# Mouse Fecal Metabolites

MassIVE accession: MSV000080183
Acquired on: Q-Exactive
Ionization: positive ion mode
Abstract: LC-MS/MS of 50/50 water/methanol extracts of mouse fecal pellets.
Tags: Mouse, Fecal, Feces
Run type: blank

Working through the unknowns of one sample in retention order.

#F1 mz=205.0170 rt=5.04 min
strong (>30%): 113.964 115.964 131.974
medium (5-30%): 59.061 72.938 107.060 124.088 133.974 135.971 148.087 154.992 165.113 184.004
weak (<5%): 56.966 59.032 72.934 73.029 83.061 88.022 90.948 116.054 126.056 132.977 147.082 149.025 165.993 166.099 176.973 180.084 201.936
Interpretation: Likely inorganic or metal-containing ion. A better scan would help confirm this. Estimated probability 0.78.

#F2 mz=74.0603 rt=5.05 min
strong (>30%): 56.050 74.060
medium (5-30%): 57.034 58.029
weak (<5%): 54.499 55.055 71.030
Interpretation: C3H8NO+; most likely C3H7NO as [M+H]+. No structure assigned. Estimated probability 0.94.
Assigned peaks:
56.050 C3H6N+ (H2O lost)
57.034 C3H5O+ (NH3 lost)
58.029 C2H4NO+ (CH4 lost)
74.060 C3H8NO+ (precursor)
Structure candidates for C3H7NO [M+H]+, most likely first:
42% Aminoacetone, CC(=O)CN
6% Acetone oxime, CC(C)=NO
3% N-Methylacetamide, CNC(C)=O
3% 3-Aminopropanal, NCCC=O
46% other

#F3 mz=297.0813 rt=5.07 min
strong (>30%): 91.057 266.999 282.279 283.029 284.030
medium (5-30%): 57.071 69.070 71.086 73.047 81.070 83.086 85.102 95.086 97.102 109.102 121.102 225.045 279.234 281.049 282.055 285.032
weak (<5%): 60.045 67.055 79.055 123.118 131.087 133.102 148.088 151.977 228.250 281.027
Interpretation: Likely metal adduct ion. A better scan would help confirm this. Estimated probability 0.76.

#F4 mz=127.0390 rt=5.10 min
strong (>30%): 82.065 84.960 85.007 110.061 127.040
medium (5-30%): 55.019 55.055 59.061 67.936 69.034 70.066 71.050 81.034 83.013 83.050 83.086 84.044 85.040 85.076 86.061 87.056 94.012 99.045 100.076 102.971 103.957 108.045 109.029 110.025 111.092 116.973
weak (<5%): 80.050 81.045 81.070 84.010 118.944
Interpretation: Precursor loses CO2 to 83.050. By mass alone: 85.040 C3H5N2O+, 83.013 C4H3O2+, 55.055 C4H7+, 55.019 C3H3O+.

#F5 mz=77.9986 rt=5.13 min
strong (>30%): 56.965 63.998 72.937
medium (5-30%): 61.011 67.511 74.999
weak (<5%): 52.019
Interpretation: Likely inorganic or metal-containing ion. Estimated probability 0.80.

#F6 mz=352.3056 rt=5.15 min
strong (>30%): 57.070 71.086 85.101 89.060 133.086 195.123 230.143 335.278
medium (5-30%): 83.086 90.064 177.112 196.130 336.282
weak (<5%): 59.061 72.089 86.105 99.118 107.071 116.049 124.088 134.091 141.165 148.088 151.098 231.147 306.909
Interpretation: [M+NH4]+ of C18H38O5; a weak lead is 2-[2-[2-(2-decoxyethoxy)ethoxy]ethoxy]ethanol, CCCCCCCCCCOCCOCCOCCOCCO or something close to it. Likely class: Organooxygen compounds. Estimated probability 0.59.
Assigned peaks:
57.070 C4H9+
71.086 C5H11+
83.086 C6H11+
85.101 C6H13+
195.123 C8H19O5+
335.278 C18H39O5+ (NH3 lost)
Structure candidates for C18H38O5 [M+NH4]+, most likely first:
59% 2-[2-[2-(2-decoxyethoxy)ethoxy]ethoxy]ethanol, CCCCCCCCCCOCCOCCOCCOCCO
7% 2-[2-[2-[2-(8-methylnonoxy)ethoxy]ethoxy]ethoxy]ethanol, CC(C)CCCCCCCOCCOCCOCCOCCO
34% other

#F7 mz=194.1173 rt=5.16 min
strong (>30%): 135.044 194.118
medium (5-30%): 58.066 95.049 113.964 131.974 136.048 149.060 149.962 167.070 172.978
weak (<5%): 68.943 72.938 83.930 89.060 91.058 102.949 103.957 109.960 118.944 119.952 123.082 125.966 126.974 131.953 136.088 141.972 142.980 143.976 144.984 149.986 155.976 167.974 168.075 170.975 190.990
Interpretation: C11H16NO2+; most likely C11H15NO2 as [M+H]+. No structure assigned. A better scan would help confirm this. Estimated probability 0.85.
Assigned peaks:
58.066 C3H8N+
95.049 C6H7O+ (C5H9NO lost)
123.082 C8H11O+ (C3H5NO lost)
135.044 C8H7O2+ (C3H9N lost)
149.060 C9H9O2+ (C2H7N lost)
194.118 C11H16NO2+ (precursor)

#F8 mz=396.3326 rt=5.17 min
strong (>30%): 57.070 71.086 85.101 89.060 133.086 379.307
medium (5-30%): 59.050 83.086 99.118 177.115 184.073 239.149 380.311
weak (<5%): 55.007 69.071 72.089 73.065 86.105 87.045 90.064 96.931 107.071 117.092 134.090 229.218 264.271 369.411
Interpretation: [M+NH4]+ of C20H42O6; a weak lead is 2-[2-[2-[2-(2-decoxyethoxy)ethoxy]ethoxy]ethoxy]ethanol, CCCCCCCCCCOCCOCCOCCOCCOCCO or something close to it. Likely class: Organooxygen compounds. Estimated probability 0.52.
Assigned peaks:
57.070 C4H9+
59.050 C3H7O+
71.086 C5H11+
83.086 C6H11+
85.101 C6H13+
89.060 C4H9O2+
99.118 C7H15+
117.092 C6H13O2+
133.086 C6H13O3+
239.149 C10H23O6+
264.271 C18H34N+
379.307 C20H43O6+ (NH3 lost)
Structure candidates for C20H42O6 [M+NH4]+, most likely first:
52% 2-[2-[2-[2-(2-decoxyethoxy)ethoxy]ethoxy]ethoxy]ethanol, CCCCCCCCCCOCCOCCOCCOCCOCCO
6% CCCCC(C)CCCCOCCOCCOCCOCCOCCO
5% CCCCCCC(C)CCOCCOCCOCCOCCOCCO
4% CC(C)CCCCCCCOCCOCCOCCOCCOCCO
4% CCCCCC(C)CCCOCCOCCOCCOCCOCCO
29% other

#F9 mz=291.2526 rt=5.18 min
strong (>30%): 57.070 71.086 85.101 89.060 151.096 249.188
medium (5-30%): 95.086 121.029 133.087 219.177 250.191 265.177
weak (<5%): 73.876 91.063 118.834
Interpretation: [M+H]+ of C16H34O4; probably 2-[2-(2-decoxyethoxy)ethoxy]ethanol, CCCCCCCCCCOCCOCCOCCO or a near isomer. Estimated probability 0.71.
Assigned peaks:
57.070 C4H9+
71.086 C5H11+
85.101 C6H13+
95.086 C7H11+
151.096 C6H15O4+
Structure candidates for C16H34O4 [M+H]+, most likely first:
71% 2-[2-(2-decoxyethoxy)ethoxy]ethanol, CCCCCCCCCCOCCOCCOCCO
29% other

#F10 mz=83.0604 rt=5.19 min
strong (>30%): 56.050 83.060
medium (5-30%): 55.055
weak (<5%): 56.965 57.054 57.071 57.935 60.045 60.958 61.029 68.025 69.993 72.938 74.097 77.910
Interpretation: C4H7N2+; most likely C4H6N2 as [M+H]+. No structure assigned. A better scan would help confirm this. Estimated probability 0.90.
Assigned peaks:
56.050 C3H6N+ (HCN lost)
83.060 C4H7N2+ (precursor)
Structure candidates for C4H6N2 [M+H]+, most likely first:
34% Fomepizole, Cc1cn[nH]c1
6% 4-methylimidazole, Cc1cnc[nH]1
60% other

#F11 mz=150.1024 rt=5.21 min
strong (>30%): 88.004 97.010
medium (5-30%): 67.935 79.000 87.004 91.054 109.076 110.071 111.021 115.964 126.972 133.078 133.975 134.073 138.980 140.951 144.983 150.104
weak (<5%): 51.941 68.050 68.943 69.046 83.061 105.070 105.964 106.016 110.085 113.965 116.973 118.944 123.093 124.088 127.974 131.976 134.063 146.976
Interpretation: Tentative composition C8H12N3+. A better scan would help confirm this. Much of the strong signal is not assigned to this ion.

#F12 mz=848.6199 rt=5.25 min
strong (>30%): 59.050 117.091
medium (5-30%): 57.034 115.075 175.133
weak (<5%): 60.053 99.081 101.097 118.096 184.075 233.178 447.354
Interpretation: [M+NH4]+ of C42H86O15, probably CC(O)COC(C)COC(C)COC(C)COC(C)COC(C)COC(C)COC(C)COC(C)COC(C)COC(C)COC(C)COC(C)COC(C)CO. Likely class: Organooxygen compounds. Estimated probability 0.80.
Assigned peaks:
57.034 C3H5O+
59.050 C3H7O+
115.075 C6H11O2+
117.091 C6H13O2+
175.133 C9H19O3+
Structure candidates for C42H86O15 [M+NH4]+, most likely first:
80% CC(O)COC(C)COC(C)COC(C)COC(C)COC(C)COC(C)COC(C)COC(C)COC(C)COC(C)COC(C)COC(C)COC(C)CO
20% other

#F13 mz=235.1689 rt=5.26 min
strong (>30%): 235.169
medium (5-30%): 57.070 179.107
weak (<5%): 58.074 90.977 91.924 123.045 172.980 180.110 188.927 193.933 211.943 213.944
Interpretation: [M+H]+ of C15H22O2, probably 3,5-Ditert-butyl-4-hydroxybenzaldehyde, CC(C)(C)c1cc(C=O)cc(C(C)(C)C)c1O. A better scan would help confirm this. Estimated probability 0.80.
Assigned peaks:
57.070 C4H9+ (piece *C(C)(C)C)
179.107 C11H15O2+ (piece *c1cc(C=O)cc(C(C)(C)C)c1O)
235.169 C15H23O2+ (precursor)
Structure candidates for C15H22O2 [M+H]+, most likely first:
80% 3,5-Ditert-butyl-4-hydroxybenzaldehyde, CC(C)(C)c1cc(C=O)cc(C(C)(C)C)c1O
7% 3,5-Di-tert-butylsalicylaldehyde, CC(C)(C)c1cc(C=O)c(O)c(C(C)(C)C)c1
13% other

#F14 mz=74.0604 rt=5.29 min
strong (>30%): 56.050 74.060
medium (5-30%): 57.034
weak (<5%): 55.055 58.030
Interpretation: C3H8NO+; most likely C3H7NO as [M+H]+. No structure assigned. Estimated probability 0.98.
Assigned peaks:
56.050 C3H6N+ (H2O lost)
57.034 C3H5O+ (NH3 lost)
58.030 C2H4NO+ (CH4 lost)
74.060 C3H8NO+ (precursor)
Structure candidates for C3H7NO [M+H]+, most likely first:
26% Aminoacetone, CC(=O)CN
4% Propanamide, CCC(N)=O
3% 3-Aminopropanal, NCCC=O
67% other

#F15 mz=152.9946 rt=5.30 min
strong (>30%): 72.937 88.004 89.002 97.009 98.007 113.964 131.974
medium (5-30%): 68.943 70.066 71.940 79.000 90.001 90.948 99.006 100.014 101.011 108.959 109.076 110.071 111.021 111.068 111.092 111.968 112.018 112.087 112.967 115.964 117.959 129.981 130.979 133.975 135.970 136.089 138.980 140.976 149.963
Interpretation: Likely inorganic or metal-containing ion. Estimated probability 0.80.

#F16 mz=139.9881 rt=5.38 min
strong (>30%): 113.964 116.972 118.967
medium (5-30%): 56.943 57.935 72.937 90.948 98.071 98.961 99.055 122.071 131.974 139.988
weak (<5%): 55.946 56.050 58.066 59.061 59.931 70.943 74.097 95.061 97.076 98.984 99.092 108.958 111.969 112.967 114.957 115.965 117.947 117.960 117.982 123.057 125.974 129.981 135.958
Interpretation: Likely inorganic or metal-containing ion. Estimated probability 0.80.
